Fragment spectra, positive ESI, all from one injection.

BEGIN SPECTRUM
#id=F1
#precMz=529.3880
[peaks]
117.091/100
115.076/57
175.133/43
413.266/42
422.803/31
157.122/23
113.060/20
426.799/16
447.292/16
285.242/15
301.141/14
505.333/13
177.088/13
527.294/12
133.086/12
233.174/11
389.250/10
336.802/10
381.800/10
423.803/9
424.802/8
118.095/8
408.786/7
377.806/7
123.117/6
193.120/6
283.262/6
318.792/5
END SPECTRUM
Low-mass fragments fit 123.117 C9H15+, 117.091 C6H13O2+, 115.076 C6H11O2+, 113.060 C6H9O2+. Formula: undetermined. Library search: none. It comes off at 62.7 min.

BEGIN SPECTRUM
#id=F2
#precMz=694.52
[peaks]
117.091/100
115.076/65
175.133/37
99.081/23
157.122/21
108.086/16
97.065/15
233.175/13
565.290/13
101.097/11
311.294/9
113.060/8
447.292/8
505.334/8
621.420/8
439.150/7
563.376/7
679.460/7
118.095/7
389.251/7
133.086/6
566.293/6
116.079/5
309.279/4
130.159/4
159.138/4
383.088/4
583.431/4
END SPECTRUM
Low-mass fragments fit 117.091 C6H13O2+, 115.076 C6H11O2+, 113.060 C6H9O2+, 101.097 C6H13O+, 99.081 C6H11O+, 97.065 C6H9O+. Formula: undetermined. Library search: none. It comes off at 62.7 min.

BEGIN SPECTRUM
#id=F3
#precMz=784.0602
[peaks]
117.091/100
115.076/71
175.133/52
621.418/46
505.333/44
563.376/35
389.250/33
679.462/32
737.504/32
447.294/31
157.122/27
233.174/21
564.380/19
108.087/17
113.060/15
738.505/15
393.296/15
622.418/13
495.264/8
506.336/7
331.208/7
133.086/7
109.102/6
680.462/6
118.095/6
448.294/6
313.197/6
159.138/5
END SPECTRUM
Low-mass fragments fit 115.076 C6H11O2+, 113.060 C6H9O2+, 109.102 C8H13+. Formula: undetermined. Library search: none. It comes off at 62.7 min.

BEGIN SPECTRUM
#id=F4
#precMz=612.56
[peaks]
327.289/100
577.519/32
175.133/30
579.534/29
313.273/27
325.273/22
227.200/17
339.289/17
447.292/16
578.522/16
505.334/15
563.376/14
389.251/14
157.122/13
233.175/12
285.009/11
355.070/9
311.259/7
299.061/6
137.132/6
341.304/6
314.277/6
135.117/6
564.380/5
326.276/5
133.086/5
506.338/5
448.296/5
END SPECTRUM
Low-mass fragments fit 137.132 C10H17+, 135.117 C10H15+. Formula: undetermined. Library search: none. It comes off at 62.7 min.

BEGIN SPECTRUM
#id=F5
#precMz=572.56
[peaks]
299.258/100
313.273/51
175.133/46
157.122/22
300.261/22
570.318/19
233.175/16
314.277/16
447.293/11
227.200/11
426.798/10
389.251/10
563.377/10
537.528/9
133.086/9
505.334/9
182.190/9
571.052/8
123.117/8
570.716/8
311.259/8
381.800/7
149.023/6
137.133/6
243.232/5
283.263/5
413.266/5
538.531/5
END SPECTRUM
Low-mass fragments fit 137.133 C10H17+, 123.117 C9H15+. Formula: undetermined. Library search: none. It comes off at 62.7 min.

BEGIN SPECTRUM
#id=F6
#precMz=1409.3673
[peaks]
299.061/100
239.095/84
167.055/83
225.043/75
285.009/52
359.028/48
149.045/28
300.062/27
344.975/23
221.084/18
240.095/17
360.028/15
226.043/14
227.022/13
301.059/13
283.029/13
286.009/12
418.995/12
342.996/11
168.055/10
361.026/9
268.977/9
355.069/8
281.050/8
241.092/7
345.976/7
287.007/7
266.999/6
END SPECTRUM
Reads as siloxane background ion. It comes off at 62.8 min.

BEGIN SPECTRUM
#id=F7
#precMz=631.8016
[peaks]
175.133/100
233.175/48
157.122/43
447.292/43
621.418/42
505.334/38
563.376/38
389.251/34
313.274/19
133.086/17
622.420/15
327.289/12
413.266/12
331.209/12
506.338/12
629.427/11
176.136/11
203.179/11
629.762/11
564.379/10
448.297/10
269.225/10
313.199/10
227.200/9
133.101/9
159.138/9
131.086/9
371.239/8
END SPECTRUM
Low-mass fragments fit 131.086 C10H11+. Formula: undetermined. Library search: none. It comes off at 62.8 min.

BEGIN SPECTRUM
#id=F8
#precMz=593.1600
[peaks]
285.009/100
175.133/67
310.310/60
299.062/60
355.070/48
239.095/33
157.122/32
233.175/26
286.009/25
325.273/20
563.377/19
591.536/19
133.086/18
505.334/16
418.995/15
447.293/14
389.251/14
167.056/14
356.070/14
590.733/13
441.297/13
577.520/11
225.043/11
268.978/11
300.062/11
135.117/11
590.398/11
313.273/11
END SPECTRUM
Low-mass fragments fit 135.117 C10H15+. Formula: undetermined. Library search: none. It comes off at 62.8 min.

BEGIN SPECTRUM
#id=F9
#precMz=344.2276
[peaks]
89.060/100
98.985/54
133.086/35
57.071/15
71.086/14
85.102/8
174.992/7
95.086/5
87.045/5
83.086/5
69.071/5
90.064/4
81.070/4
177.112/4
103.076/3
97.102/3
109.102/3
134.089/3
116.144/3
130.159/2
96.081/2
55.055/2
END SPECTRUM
Low-mass fragments fit 89.060 C4H9O2+, 85.102 C6H13+, 71.086 C5H11+, 57.071 C4H9+. Commonly read as 89.060 (polyethylene glycol unit), though other structures fit. Formula: undetermined. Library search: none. It comes off at 62.8 min.

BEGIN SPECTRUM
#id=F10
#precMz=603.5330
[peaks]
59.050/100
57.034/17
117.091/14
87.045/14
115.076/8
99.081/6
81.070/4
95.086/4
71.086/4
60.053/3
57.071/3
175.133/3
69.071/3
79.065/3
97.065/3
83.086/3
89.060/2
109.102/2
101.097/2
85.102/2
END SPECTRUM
Low-mass fragments fit 117.091 C6H13O2+, 115.076 C6H11O2+, 99.081 C6H11O+, 87.045 C4H7O2+, 59.050 C3H7O+, 57.034 C3H5O+. Formula: undetermined. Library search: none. It comes off at 62.9 min.

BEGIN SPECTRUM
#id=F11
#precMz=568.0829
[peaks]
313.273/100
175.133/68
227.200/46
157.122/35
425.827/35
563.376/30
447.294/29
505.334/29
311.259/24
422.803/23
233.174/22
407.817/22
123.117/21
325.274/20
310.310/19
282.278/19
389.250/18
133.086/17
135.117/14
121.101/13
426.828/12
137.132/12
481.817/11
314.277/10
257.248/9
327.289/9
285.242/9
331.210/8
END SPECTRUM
Low-mass fragments fit 137.132 C10H17+, 123.117 C9H15+, 121.101 C9H13+. Formula: undetermined. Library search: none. It comes off at 62.9 min.

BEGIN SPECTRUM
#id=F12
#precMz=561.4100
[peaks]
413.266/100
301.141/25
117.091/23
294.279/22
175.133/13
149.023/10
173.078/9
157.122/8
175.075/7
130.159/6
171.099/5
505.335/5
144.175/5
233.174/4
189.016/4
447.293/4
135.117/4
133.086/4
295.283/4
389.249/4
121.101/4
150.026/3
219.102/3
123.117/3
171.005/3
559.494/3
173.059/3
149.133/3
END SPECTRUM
Low-mass fragments fit 130.159 C8H20N+, 117.091 C6H13O2+. Formula: undetermined. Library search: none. It comes off at 63.0 min.

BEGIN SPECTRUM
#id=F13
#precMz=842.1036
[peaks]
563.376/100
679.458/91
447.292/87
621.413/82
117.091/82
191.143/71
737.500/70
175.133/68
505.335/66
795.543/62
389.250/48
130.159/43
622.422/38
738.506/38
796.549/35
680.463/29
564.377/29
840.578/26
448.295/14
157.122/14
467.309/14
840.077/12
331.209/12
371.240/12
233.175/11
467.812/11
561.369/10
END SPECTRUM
Low-mass fragments fit 130.159 C8H20N+, 117.091 C6H13O2+. Formula: undetermined. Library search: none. It comes off at 63.0 min.

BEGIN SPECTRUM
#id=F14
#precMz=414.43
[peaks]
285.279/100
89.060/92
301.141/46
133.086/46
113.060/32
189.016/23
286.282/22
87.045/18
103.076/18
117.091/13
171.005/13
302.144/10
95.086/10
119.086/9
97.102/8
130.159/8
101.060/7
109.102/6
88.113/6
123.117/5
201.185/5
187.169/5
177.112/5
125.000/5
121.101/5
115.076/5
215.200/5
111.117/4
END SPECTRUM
Low-mass fragments fit 130.159 C8H20N+, 123.117 C9H15+, 119.086 C9H11+, 117.091 C6H13O2+, 113.060 C6H9O2+, 109.102 C8H13+, 103.076 C5H11O2+, 101.060 C5H9O2+, 97.102 C7H13+, 95.086 C7H11+, 89.060 C4H9O2+, 88.113 C5H14N+, 87.045 C4H7O2+. Commonly read as 89.060 (polyethylene glycol unit), though other structures fit. Formula: undetermined. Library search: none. It comes off at 63.0 min.

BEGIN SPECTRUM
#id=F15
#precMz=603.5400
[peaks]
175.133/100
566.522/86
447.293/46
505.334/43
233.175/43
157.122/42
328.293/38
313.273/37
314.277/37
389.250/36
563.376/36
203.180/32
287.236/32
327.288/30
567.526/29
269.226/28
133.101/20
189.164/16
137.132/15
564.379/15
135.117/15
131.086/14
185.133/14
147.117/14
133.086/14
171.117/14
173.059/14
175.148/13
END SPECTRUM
Low-mass fragments fit 171.117 C13H15+, 137.132 C10H17+, 135.117 C10H15+, 131.086 C10H11+. Formula: undetermined. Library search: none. It comes off at 63.0 min.

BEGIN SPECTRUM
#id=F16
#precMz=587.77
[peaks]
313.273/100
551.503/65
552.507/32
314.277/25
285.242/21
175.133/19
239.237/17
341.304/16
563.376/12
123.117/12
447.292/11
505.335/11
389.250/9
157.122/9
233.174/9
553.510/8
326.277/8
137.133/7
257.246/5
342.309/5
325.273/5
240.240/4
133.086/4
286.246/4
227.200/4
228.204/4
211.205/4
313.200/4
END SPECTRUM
Low-mass fragments fit 137.133 C10H17+, 123.117 C9H15+. Formula: undetermined. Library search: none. It comes off at 63.1 min.

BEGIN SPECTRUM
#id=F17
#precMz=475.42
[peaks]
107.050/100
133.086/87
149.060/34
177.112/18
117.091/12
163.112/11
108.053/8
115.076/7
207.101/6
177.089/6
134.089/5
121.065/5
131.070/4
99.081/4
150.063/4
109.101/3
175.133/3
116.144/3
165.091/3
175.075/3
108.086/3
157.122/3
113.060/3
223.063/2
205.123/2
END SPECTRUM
Low-mass fragments fit 117.091 C6H13O2+, 115.076 C6H11O2+, 107.050 C7H7O+. Formula: undetermined. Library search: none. It comes off at 63.1 min.

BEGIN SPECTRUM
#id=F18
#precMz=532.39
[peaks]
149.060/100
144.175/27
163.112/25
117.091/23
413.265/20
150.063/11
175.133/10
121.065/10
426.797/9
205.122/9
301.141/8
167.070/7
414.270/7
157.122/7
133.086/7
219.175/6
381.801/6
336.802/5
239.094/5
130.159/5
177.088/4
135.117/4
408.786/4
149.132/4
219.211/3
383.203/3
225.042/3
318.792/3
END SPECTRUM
Low-mass fragments fit 144.175 C9H22N+, 121.065 C8H9O+, 117.091 C6H13O2+. Formula: undetermined. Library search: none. It comes off at 63.1 min.

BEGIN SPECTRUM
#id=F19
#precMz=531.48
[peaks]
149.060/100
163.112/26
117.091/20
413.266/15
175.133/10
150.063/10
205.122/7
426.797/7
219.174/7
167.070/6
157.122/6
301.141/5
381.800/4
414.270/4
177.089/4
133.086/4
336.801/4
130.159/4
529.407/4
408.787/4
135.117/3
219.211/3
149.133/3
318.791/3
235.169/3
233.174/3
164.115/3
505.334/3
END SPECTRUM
Low-mass fragments fit 117.091 C6H13O2+. Formula: undetermined. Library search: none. It comes off at 63.1 min.

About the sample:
Sample origin: Theonella swinhoei
Acquired on: Q Exactive
Study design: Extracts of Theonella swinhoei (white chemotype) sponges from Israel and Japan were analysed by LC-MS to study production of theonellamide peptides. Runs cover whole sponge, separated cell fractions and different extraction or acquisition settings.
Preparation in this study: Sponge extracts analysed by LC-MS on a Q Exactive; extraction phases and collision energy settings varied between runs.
Data set: Theonella swinhoei (white chemotype)
Accession: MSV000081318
